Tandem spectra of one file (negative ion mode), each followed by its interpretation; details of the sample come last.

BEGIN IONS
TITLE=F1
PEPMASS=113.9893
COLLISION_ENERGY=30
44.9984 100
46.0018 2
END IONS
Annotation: Ion formula probably C2F3O2-. The selected precursor is its M+1 isotope peak. Eluted at 54 s.

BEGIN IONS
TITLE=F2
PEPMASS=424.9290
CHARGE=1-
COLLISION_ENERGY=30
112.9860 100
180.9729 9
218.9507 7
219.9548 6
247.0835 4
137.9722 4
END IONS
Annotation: Likely salt cluster ion: C6H7O13Na6-. (p = 0.91). Eluted at 54 s.

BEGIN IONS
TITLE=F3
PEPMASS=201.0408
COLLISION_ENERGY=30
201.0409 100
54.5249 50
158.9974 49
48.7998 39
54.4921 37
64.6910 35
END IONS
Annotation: The ion is C8H9O6-. A better scan would help confirm this. Some main peaks are unassigned, so the spectrum may be mixed. Eluted at 54 s.

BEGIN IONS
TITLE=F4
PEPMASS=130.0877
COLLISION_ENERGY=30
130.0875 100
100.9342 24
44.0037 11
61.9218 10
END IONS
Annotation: The ion is C6H12NO2-. Eluted at 54 s.

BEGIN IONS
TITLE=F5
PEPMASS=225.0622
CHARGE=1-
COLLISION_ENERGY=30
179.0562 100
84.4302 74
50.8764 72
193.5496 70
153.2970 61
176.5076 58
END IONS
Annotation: The ion is C7H13O8-. A better scan would help confirm this. Some main peaks are unassigned, so the spectrum may be mixed. Eluted at 54 s.

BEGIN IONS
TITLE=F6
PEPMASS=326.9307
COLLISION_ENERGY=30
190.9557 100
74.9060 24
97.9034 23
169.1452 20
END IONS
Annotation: Reads as inorganic or metal-containing ion. (p = 0.65). Eluted at 54 s.

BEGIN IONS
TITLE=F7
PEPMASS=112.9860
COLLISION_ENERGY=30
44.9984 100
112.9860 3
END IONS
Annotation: Ion formula probably C2F3O2-. Some main peaks are unassigned, so the spectrum may be mixed. Eluted at 55 s.

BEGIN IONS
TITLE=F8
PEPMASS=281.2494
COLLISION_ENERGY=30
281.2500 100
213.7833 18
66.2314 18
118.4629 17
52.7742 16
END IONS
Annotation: The ion is C18H33O2-. A better scan would help confirm this. Eluted at 55 s.

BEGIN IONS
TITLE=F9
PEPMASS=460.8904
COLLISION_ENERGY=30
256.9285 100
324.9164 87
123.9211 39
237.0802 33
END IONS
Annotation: Reads as inorganic or metal-containing ion. (p = 0.65). Eluted at 55 s.

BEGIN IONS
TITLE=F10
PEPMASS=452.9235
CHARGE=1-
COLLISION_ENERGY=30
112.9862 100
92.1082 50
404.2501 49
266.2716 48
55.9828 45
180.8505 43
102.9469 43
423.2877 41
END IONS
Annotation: Reads as inorganic or metal-containing ion. A better scan would help confirm this. (p = 0.78). Eluted at 55 s.

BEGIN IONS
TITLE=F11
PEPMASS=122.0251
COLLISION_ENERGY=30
122.0253 100 precursor
94.0305 17 C5H4NO- (CO lost)
56.0584 13
END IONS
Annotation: Likely formula C6H5NO2 ([M-H]-, ion C6H4NO2-). A better scan would help confirm this. (p = 0.74). Eluted at 55 s.
Chance of each structure for C6H5NO2 [M-H]-: 5-iminocyclohex-3-ene-1,2-dione, N=C1C=CC(=O)C(=O)C1 (0.14) | 5-hydroxypyridine-2-carbaldehyde, O=Cc1ccc(O)cn1 (0.04) | other (0.82)

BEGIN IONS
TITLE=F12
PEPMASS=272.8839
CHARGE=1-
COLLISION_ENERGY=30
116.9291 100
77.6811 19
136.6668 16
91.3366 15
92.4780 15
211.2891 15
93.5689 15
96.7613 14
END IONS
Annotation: Reads as inorganic or metal-containing ion. A better scan would help confirm this. (p = 0.78). Eluted at 55 s.

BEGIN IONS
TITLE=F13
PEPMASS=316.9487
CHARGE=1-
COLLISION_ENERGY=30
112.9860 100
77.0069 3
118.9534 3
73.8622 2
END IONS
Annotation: Likely salt cluster ion: C5H5O10Na4-. A better scan would help confirm this. (p = 0.89). Eluted at 55 s.

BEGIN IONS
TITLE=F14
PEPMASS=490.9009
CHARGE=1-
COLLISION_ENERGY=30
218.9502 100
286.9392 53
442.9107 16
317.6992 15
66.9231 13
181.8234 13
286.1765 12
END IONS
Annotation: Reads as inorganic or metal-containing ion. (p = 0.65). Eluted at 56 s.

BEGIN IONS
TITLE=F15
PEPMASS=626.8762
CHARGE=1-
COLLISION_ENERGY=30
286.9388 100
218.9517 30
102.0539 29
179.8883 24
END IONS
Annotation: Reads as inorganic or metal-containing ion. (p = 0.65). Eluted at 56 s.

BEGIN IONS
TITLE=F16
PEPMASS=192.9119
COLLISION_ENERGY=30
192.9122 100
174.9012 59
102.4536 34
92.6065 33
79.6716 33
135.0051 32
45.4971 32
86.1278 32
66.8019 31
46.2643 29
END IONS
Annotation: Reads as inorganic or metal-containing ion. A better scan would help confirm this. (p = 0.78). Eluted at 56 s.

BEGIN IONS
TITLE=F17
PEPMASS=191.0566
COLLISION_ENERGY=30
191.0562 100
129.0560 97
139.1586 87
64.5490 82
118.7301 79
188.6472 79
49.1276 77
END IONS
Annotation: The ion is C7H11O6-. This ion alone may not settle the call. Some main peaks are unassigned, so the spectrum may be mixed. Eluted at 56 s.

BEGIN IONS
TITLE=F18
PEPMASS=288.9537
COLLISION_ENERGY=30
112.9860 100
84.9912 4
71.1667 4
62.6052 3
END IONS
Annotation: Likely salt cluster ion: C4H5O9Na4-. (p = 0.97). Eluted at 57 s.

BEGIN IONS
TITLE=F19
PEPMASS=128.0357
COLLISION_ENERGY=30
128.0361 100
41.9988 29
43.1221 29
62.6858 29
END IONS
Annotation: The ion is C5H6NO3-. A better scan would help confirm this. Eluted at 57 s.

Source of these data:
MS platform: Thermo Orbitrap Exploris 120
Treatment: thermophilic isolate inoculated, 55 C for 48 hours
Strain: isolate GR1
Group: thermophile
Material: sterilized milk culture
Method: negative ion mode
Sample: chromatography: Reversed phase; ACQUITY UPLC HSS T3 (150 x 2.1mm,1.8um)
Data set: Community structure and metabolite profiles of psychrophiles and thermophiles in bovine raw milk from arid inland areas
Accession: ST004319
